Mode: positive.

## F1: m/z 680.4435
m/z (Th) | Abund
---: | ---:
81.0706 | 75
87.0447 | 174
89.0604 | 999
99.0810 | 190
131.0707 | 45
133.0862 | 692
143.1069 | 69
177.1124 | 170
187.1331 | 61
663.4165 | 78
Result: [M+NH4]+ of C30H62O15; a weak lead is OCCOCCOCCOCCOCCOCCOCCCCOCCOCCOCCOCCOCCOCCOCCO or something close to it. Class: Organooxygen compounds. Estimated probability 0.52. It comes off at 3.6 min.
Ranked candidates for C30H62O15 [M+NH4]+: CCOCCOCCOCCOCCOCCOCCOCCOCCOCCOCCOCCOCCOCCOCCO: 0.30; OCCOCCOCCOCCOCCOCCOCCCCOCCOCCOCCOCCOCCOCCOCCO: 0.17; none of these: 0.53
Assigned peaks: 81.0706 C6H9+; 87.0447 C4H7O2+; 89.0604 C4H9O2+; 99.0810 C6H11O+; 131.0707 C6H11O3+; 133.0862 C6H13O3+; 143.1069 C8H15O2+; 177.1124 C8H17O4+; 187.1331 C10H19O3+; 663.4165 C30H63O15+

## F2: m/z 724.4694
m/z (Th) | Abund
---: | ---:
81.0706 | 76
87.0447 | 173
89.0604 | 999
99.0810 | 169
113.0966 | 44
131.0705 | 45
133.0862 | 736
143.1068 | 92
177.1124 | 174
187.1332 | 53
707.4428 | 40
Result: Best ion formula, uncertain: C32H70NO16+. Estimated probability 0.59. It comes off at 3.7 min.
Ranked candidates for C32H66O16 [M+NH4]+: OCCOCCOCCOCCOCCOCCOCCOCCCCOCCOCCOCCOCCOCCOCCOCCO (in silico): 0.11; CCOCCOCCOCCOCCOCCOCCOCCOCCOCCOCCOCCOCCOCCOCCOCCO: 0.04; none of these: 0.85
Assigned peaks: 81.0706 C6H9+; 87.0447 C4H7O2+; 89.0604 C4H9O2+; 99.0810 C6H11O+; 113.0966 C7H13O+; 131.0705 C6H11O3+; 133.0862 C6H13O3+; 143.1068 C8H15O2+; 177.1124 C8H17O4+; 187.1332 C10H19O3+; 707.4428 C32H67O16+

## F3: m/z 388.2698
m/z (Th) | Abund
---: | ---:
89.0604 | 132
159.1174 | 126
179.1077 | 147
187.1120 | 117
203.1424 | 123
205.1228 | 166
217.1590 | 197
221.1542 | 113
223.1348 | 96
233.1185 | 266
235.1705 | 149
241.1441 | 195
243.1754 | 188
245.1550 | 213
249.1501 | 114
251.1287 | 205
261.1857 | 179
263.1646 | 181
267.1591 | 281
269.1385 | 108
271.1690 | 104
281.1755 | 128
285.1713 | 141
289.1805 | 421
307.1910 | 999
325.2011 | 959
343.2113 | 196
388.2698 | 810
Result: Best ion formula, uncertain: C20H38NO6+. Estimated probability 0.52. It comes off at 3.7 min.
Assigned peaks: 89.0604 C4H9O2+; 159.1174 C12H15+; 179.1077 C11H15O2+; 187.1120 C13H15O+; 205.1228 C13H17O2+; 241.1441 C13H21O4+; 243.1754 C17H23O+; 261.1857 C17H25O2+; 285.1713 C15H25O5+; 289.1805 C18H25O3+; 307.1910 C18H27O4+; 325.2011 C18H29O5+; 388.2698 precursor

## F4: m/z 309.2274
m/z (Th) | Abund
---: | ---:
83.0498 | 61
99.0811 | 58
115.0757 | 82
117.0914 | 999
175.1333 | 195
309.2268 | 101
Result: [M+H]+ of C15H32O6; a weak lead is PPG (5), CC(O)COC(C)COC(C)COC(C)COC(C)CO or something close to it. Class: Organooxygen compounds. Estimated probability 0.50. It comes off at 3.7 min.
Ranked candidates for C15H32O6 [M+H]+: PPG (5), CC(O)COC(C)COC(C)COC(C)COC(C)CO: 0.20; OCCCOCCCOCCCOCCCOCCCO: 0.10; CC(O)COCC(C)OC(C)COCC(C)OC(C)CO: 0.08; CC(O)COC(C)COCC(C)OCC(C)OCC(C)O: 0.05; CC(O)COCC(C)OCC(C)OCC(C)OCC(C)O (in silico): 0.03; none of these: 0.54
Assigned peaks: 83.0498 C5H7O+; 99.0811 C6H11O+; 115.0757 C6H11O2+; 117.0914 C6H13O2+; 175.1333 C9H19O3+; 309.2268 precursor

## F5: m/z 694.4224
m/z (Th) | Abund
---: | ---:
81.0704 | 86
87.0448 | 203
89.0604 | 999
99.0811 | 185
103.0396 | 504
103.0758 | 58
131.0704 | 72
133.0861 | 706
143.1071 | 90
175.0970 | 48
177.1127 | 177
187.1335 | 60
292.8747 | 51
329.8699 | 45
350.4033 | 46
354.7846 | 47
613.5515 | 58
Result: Likely formula C30H60O16 ([M+NH4]+, ion C30H64NO16+). Estimated probability 0.79. It comes off at 3.7 min.
Assigned peaks: 81.0704 C6H9+; 87.0448 C4H7O2+; 89.0604 C4H9O2+; 99.0811 C6H11O+; 103.0396 C4H7O3+; 103.0758 C5H11O2+; 131.0704 C6H11O3+; 133.0861 C6H13O3+; 143.1071 C8H15O2+; 175.0970 C8H15O4+; 177.1127 C8H17O4+; 187.1335 C10H19O3+

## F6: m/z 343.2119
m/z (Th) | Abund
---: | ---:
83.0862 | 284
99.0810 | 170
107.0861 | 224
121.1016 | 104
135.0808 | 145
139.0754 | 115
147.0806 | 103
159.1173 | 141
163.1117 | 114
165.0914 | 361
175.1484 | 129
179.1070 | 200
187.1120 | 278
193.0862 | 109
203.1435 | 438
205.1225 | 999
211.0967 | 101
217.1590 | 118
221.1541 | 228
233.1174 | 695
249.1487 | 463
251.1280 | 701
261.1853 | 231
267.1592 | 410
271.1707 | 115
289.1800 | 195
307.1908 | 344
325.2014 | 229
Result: Best ion formula, uncertain: C18H31O6+. Estimated probability 0.81. It comes off at 3.8 min.
Assigned peaks: 83.0862 C6H11+; 99.0810 C6H11O+; 107.0861 C8H11+; 121.1016 C9H13+; 135.0808 C9H11O+; 139.0754 C8H11O2+; 147.0806 C10H11O+; 159.1173 C12H15+; 163.1117 C11H15O+; 165.0914 C10H13O2+; 175.1484 C13H19+; 179.1070 C11H15O2+; 187.1120 C13H15O+; 211.0967 C11H15O4+; 217.1590 C15H21O+; 221.1541 C14H21O2+; 249.1487 C15H21O3+; 261.1853 C17H25O2+; 267.1592 C15H23O4+; 271.1707 C18H23O2+; 289.1800 C18H25O3+; 307.1908 C18H27O4+; 325.2014 C18H29O5+

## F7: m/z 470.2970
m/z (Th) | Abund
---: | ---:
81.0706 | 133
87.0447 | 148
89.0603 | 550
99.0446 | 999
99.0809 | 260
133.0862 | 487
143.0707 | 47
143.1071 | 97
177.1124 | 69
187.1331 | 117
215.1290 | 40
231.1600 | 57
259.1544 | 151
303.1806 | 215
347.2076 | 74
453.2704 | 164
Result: Likely formula C21H40O10 ([M+NH4]+, ion C21H44NO10+). Estimated probability 0.90. It comes off at 3.9 min.
Assigned peaks: 81.0706 C6H9+; 87.0447 C4H7O2+; 89.0603 C4H9O2+; 99.0446 C5H7O2+; 99.0809 C6H11O+; 133.0862 C6H13O3+; 143.0707 C7H11O3+; 143.1071 C8H15O2+; 177.1124 C8H17O4+; 187.1331 C10H19O3+; 215.1290 C11H19O4+; 231.1600 C12H23O4+; 453.2704 C21H41O10+

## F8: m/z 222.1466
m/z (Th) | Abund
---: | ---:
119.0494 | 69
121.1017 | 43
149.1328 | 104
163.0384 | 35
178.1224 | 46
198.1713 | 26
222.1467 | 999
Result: Best ion formula, uncertain: C11H21NNaO2+. This ion alone may not settle the call. It comes off at 4.0 min.

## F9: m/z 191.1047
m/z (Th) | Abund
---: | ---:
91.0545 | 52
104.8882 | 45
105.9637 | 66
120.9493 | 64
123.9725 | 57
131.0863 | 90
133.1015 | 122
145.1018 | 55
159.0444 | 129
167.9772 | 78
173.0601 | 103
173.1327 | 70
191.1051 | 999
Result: Best ion formula, uncertain: C10H16NaO2+. A better scan would help confirm this. It comes off at 4.0 min.

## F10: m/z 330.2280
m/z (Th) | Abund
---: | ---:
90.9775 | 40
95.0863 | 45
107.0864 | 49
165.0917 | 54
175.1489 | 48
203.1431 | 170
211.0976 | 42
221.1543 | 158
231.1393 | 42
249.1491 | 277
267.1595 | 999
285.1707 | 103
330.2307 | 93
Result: [M+NH4]+ of C17H28O5; best candidate, uncertain: Arteether, CCOC1OC2OC3(C)CCC4C(C)CCC(C1C)C24OO3. Estimated probability 0.64. It comes off at 4.0 min.
Ranked candidates for C17H28O5 [M+NH4]+: Arteether, CCOC1OC2OC3(C)CCC4C(C)CCC(C1C)C24OO3: 0.64; ethyl 4,5-dioxo-2,3-dipentyloxolane-2-carboxylate, CCCCCC1C(=O)C(=O)OC1(CCCCC)C(=O)OCC: 0.05; CCOC1CC2C(C)CCC3C(C)COC4OC1(C)OOC432: 0.04; none of these: 0.27
Assigned peaks: 95.0863 C7H11+; 107.0864 C8H11+; 165.0917 C10H13O2+; 175.1489 C13H19+; 203.1431 C14H19O+; 221.1543 C14H21O2+; 231.1393 C15H19O2+; 249.1491 C15H21O3+; 267.1595 C15H23O4+; 285.1707 C15H25O5+; 330.2307 precursor

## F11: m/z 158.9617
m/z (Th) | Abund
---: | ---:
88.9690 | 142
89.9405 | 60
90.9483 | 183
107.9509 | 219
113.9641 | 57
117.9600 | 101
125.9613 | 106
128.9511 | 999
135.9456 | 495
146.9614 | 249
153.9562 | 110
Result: Likely inorganic or metal-containing ion. Estimated probability 0.80. It comes off at 4.0 min.

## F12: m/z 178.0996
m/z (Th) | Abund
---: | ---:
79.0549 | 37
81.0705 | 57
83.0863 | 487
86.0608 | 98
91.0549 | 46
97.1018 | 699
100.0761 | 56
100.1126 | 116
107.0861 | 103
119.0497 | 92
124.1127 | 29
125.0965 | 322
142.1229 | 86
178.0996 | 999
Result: [M+H]+ of C8H16ClNO; best candidate, uncertain: 8-chlorooctanamide, NC(=O)CCCCCCCCl. Class: Fatty Acyls. Estimated probability 0.64. It comes off at 4.2 min.
Ranked candidates for C8H16ClNO [M+H]+: 8-chlorooctanamide, NC(=O)CCCCCCCCl: 0.64; none of these: 0.36
Assigned peaks: 79.0549 C6H7+; 81.0705 C6H9+; 83.0863 C6H11+; 86.0608 C4H8NO+; 97.1018 C7H13+; 100.0761 C5H10NO+; 100.1126 C6H14N+; 124.1127 C8H14N+; 142.1229 C8H16NO+; 178.0996 precursor

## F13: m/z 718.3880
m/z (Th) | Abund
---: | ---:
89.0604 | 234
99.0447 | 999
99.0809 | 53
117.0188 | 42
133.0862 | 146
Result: Low-mass fragments fit 133.0862 C6H13O3+, 99.0809 C6H11O+, 99.0447 C5H7O2+, 89.0604 C4H9O2+. Formula candidates: C31H60NO17+ 0.25. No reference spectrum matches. It comes off at 4.2 min.

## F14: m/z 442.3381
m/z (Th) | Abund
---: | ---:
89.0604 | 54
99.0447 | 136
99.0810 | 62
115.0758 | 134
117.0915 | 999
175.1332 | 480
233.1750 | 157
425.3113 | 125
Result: [M+NH4]+ of C21H44O8; best candidate, uncertain: PPG (7), CC(O)COC(C)COC(C)COC(C)COC(C)COC(C)COC(C)CO. Class: Organooxygen compounds. Estimated probability 0.68. It comes off at 4.2 min.
Ranked candidates for C21H44O8 [M+NH4]+: PPG (7), CC(O)COC(C)COC(C)COC(C)COC(C)COC(C)COC(C)CO: 0.68; CC(O)COCC(C)OCC(C)OCC(C)OCC(C)OCC(C)OCC(C)O: 0.04; none of these: 0.28
Assigned peaks: 89.0604 C4H9O2+; 99.0447 C5H7O2+; 99.0810 C6H11O+; 115.0758 C6H11O2+; 117.0915 C6H13O2+; 175.1332 C9H19O3+; 233.1750 C12H25O4+; 425.3113 C21H45O8+

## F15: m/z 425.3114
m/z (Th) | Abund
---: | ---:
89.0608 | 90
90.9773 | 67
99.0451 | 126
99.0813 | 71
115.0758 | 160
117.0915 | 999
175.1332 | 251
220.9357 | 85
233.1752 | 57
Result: [M+H]+ of C21H44O8; best candidate, uncertain: PPG (7), CC(O)COC(C)COC(C)COC(C)COC(C)COC(C)COC(C)CO. Class: Organooxygen compounds. Estimated probability 0.66. It comes off at 4.2 min.
Ranked candidates for C21H44O8 [M+H]+: PPG (7), CC(O)COC(C)COC(C)COC(C)COC(C)COC(C)COC(C)CO: 0.66; CC(O)COCC(C)OCC(C)OCC(C)OCC(C)OCC(C)OCC(C)O: 0.07; OCCCOCCCOCCCOCCCOCCCOCCCOCCCO: 0.06; none of these: 0.21
Assigned peaks: 89.0608 C4H9O2+; 99.0451 C5H7O2+; 99.0813 C6H11O+; 115.0758 C6H11O2+; 117.0915 C6H13O2+; 175.1332 C9H19O3+; 233.1752 C12H25O4+

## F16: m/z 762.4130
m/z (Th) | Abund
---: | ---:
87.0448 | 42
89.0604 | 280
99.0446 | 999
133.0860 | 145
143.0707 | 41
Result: Best ion formula, uncertain: C34H60N5O14+. This ion alone may not settle the call. Estimated probability 0.59. It comes off at 4.3 min.
Assigned peaks: 87.0448 C4H7O2+; 89.0604 C4H9O2+; 99.0446 C5H7O2+; 133.0860 C6H13O3+; 143.0707 C7H11O3+

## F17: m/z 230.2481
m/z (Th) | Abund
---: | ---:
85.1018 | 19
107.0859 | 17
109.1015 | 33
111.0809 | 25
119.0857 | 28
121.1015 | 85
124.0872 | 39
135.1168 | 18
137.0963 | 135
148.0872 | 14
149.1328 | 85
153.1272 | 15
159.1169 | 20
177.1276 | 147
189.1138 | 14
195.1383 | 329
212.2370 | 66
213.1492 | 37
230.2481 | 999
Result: Best ion formula, uncertain: C14H32NO+. It comes off at 4.3 min.

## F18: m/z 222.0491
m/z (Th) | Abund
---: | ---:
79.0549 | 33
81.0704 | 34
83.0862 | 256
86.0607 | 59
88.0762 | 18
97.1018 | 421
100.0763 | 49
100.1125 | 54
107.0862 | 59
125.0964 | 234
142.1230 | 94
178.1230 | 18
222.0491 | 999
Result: [M+H]+ of C8H16BrNO; best candidate, uncertain: 8-bromooctanamide, NC(=O)CCCCCCCBr. Class: Fatty Acyls. Estimated probability 0.51. It comes off at 4.3 min.
Ranked candidates for C8H16BrNO [M+H]+: 8-bromooctanamide, NC(=O)CCCCCCCBr: 0.51; none of these: 0.49
Assigned peaks: 79.0549 C6H7+; 81.0704 C6H9+; 83.0862 C6H11+; 86.0607 C4H8NO+; 88.0762 C4H10NO+; 97.1018 C7H13+; 100.0763 C5H10NO+; 100.1125 C6H14N+; 107.0862 C8H11+; 142.1230 C8H16NO+; 222.0491 precursor

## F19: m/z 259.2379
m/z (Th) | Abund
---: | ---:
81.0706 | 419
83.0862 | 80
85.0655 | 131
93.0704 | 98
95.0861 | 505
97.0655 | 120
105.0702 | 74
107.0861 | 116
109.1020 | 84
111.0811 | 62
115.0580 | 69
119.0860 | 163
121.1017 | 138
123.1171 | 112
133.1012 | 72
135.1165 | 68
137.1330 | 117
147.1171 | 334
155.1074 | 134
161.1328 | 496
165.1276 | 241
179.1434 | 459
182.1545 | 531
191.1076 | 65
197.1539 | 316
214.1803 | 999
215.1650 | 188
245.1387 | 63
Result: Precursor loses C2H7N to 214.1803. Low-mass fragments fit 123.1171 C9H15+, 85.0655 C5H9O+, 83.0862 C6H11+. Formula candidates: C14H31N2O2+ 0.09. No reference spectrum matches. It comes off at 4.3 min.

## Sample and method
MS platform: Q Exactive
Run type: blank
Method: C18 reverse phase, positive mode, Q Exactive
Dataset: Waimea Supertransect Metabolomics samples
